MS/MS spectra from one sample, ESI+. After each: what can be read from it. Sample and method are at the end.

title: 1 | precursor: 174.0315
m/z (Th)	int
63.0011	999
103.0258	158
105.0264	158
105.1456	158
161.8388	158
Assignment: Best ion formula, uncertain: C5H8N3O2S+. RT = 27.5 min Collision energy 20.
Candidates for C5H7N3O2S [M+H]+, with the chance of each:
  Tiazotic acid, Cc1nc(SCC(=O)O)n[nH]1 (30%)
  not listed (70%)

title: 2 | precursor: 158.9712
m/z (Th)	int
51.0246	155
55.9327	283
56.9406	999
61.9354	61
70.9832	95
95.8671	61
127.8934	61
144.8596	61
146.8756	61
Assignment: Likely inorganic or metal-containing ion. RT = 27.5 min Collision energy 20.

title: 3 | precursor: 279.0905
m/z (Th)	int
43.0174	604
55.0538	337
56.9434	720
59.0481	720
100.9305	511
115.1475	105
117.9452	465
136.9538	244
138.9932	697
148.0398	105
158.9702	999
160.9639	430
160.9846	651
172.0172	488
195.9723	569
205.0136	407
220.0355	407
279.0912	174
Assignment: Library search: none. No formula scored well. Small ions: 59.0481 C3H7O+, 55.0538 C4H7+, 43.0174 C2H3O+. RT = 27.5 min Collision energy 20.

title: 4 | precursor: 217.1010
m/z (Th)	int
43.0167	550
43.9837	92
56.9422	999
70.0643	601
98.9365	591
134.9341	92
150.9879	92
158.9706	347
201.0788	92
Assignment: Likely inorganic or metal-containing ion. This scan alone may not settle the call. RT = 27.5 min Collision energy 20.

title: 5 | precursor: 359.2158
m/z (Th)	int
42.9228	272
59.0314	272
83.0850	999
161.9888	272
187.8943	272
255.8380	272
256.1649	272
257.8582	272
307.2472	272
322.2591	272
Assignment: Best ion formula, uncertain: C20H32NaO4+. This scan alone may not settle the call. Much of the strong signal is not assigned to this ion. RT = 27.5 min Collision energy 20.

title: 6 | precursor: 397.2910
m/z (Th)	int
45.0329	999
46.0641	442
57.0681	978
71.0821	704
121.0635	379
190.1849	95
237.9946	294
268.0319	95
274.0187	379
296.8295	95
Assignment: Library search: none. No formula scored well. Small ions: 57.0681 C4H9+, 46.0641 C2H8N+, 45.0329 C2H5O+. RT = 27.5 min Collision energy 20.

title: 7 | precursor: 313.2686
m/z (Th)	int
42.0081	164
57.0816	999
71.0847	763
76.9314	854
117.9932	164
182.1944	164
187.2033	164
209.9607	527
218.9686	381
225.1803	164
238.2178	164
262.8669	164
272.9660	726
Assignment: The ion is C19H37O3+. This scan alone may not settle the call. Much of the strong signal is not assigned to this ion. RT = 27.5 min Collision energy 20.

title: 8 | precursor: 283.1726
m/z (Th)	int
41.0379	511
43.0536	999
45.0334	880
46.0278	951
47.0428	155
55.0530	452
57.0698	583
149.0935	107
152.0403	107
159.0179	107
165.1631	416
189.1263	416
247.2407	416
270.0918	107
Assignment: Best ion formula, uncertain: C12H27O7+. This scan alone may not settle the call. RT = 27.5 min Collision energy 20.
Candidates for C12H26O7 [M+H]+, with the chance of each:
  Hexaethylene glycol, OCCOCCOCCOCCOCCOCCO (21%)
  not listed (79%)
Fragment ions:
  41.0379 C3H5+
  43.0536 C3H7+
  45.0334 C2H5O+
  55.0530 C4H7+
  57.0698 C4H9+
  149.0935 C10H13O+ (loss of C2H14O6)

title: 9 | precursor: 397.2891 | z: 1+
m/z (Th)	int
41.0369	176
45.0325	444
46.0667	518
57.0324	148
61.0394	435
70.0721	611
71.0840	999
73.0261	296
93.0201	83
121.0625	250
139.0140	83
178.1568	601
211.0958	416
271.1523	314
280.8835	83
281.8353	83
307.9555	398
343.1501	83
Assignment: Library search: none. No formula scored well. Small ions: 71.0840 C5H11+, 57.0324 C3H5O+, 46.0667 C2H8N+, 45.0325 C2H5O+, 41.0369 C3H5+. RT = 27.5 min Collision energy 20.

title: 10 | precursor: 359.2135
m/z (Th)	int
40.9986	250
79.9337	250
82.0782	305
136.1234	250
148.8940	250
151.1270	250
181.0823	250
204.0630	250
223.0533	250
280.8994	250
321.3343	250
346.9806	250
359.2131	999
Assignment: Best ion formula, uncertain: C20H32NaO4+. This scan alone may not settle the call. RT = 27.5 min Collision energy 20.

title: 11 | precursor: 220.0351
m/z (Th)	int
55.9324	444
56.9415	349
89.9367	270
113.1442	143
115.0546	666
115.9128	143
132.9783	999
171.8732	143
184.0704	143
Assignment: Likely inorganic or metal-containing ion. RT = 27.5 min Collision energy 20.

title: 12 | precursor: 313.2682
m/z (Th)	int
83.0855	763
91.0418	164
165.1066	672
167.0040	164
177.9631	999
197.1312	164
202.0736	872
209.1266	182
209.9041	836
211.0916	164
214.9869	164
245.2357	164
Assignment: Best ion formula, uncertain: C19H37O3+. This scan alone may not settle the call. Much of the strong signal is not assigned to this ion. RT = 27.5 min Collision energy 20.

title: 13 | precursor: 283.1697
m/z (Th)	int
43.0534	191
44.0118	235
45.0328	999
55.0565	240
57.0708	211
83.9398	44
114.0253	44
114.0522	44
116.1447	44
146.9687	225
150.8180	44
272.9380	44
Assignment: Best ion formula, uncertain: C12H27O7+. This scan alone may not settle the call. RT = 27.5 min Collision energy 20.
Candidates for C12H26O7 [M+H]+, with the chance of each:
  Hexaethylene glycol, OCCOCCOCCOCCOCCOCCO (21%)
  not listed (79%)
Fragment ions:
  43.0534 C3H7+
  45.0328 C2H5O+
  57.0708 C4H9+

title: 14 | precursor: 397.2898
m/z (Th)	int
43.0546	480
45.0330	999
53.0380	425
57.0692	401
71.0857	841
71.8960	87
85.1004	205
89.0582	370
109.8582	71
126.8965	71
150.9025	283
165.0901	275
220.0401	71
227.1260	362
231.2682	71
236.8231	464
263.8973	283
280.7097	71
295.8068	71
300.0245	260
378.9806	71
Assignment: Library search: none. Candidate ion formulas, none certain: C23H41O5+ (score 0.15, explains 59%). Small ions: 89.0582 C4H9O2+, 85.1004 C6H13+, 71.0857 C5H11+, 57.0692 C4H9+, 45.0330 C2H5O+, 43.0546 C3H7+. RT = 27.5 min Collision energy 20.

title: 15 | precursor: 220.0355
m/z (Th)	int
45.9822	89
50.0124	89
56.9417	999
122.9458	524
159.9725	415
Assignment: Likely inorganic or metal-containing ion. RT = 27.5 min Collision energy 20.

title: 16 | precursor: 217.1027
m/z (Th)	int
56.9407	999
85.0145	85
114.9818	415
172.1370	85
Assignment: Likely inorganic or metal-containing ion. This scan alone may not settle the call. RT = 27.5 min Collision energy 20.

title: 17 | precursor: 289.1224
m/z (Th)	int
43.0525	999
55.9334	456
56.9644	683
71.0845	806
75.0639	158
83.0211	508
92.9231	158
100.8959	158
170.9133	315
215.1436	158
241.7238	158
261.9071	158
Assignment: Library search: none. No formula scored well. Small ions: 71.0845 C5H11+, 43.0525 C3H7+. RT = 27.5 min Collision energy 20.

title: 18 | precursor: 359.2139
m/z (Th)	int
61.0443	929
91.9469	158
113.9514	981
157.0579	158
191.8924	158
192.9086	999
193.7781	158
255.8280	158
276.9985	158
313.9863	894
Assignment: Best ion formula, uncertain: C20H32NaO4+. This scan alone may not settle the call. Much of the strong signal is not assigned to this ion. RT = 27.5 min Collision energy 20.

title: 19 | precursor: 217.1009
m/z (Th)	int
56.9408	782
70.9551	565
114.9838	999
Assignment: Likely inorganic or metal-containing ion. This scan alone may not settle the call. RT = 27.5 min Collision energy 20.

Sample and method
Source: Homo sapiens
Instrument: Bruker TIMS tof MS
Preparation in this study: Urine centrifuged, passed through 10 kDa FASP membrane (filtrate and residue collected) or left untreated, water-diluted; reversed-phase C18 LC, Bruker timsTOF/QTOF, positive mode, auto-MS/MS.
Run details: extract: untreated raw urine; material: urine; chromatography: Reversed phase; Bruker Intensity Solo 1.8 C18-2 (2.1 × 100 mm 1.8 μm 90 Å); sample source: Urine; factor: Metabolite peak Area
Data set: Evaluation of FASP protocol for a mass spectrometry based multiomics analysis of urine sample
Repository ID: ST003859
